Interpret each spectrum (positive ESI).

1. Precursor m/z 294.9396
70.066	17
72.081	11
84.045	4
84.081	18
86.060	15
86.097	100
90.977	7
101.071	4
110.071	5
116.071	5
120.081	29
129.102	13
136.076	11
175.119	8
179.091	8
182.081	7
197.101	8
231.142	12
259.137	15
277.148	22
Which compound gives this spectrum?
Likely inorganic or metal-containing ion. A better scan would help confirm this. Confidence 0.78. Eluted at 0.6 min.

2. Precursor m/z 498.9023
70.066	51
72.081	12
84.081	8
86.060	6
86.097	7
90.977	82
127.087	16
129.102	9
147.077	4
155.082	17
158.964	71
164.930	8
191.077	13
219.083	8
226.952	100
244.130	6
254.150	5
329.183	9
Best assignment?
Likely salt cluster ion: C7H3O10F6Na6+. A better scan would help confirm this. Confidence 0.94. Eluted at 0.6 min.

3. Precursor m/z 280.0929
70.066	26 "C4H8N+"
72.081	10 "C4H10N+"
84.081	13 "C5H10N+"
86.097	29 "C5H12N+"
104.107	82 "C5H14NO+"
116.071	8 "C5H10NO2+"
118.086	4 "C5H12NO2+"
129.102	10
130.086	5 "C6H12NO2+"
143.118	4
216.123	11
221.019	100 "C5H11NaO6P+ loss of C3H9N"
244.118	11
262.129	25
280.093	48 "C8H20NNaO6P+ (precursor)"
Identity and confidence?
[M+Na]+ of C8H20NO6P; best candidate, uncertain: Glycero-3-phosphocholine, C[N+](C)(C)CCOP(=O)([O-])OCC(O)CO. Confidence 0.68. Eluted at 0.6 min.
Possible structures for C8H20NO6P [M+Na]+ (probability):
  0.68 Glycero-3-phosphocholine, C[N+](C)(C)CCOP(=O)([O-])OCC(O)CO
  0.08 beta-glycerylphosphocholine, C[N+](C)(C)CCOP(=O)([O-])OC(CO)CO
  0.24 none of these

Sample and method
Source: Bacteroides thetaiotaomicron
Instrument: Q Exactive
Preparation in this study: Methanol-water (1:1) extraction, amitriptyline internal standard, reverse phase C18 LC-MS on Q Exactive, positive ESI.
Sample: extract: methanol-water (1:1); treatment: reference chemical mix; material: culture supernatant; method: C18 reverse phase, positive ESI, Q Exactive; time: 24 h; strain: VPI-5482; dose: 10 uL; setting: anaerobic; medium: diluted BHI
Title: Bacteroides thetaiotaomicron
Tags: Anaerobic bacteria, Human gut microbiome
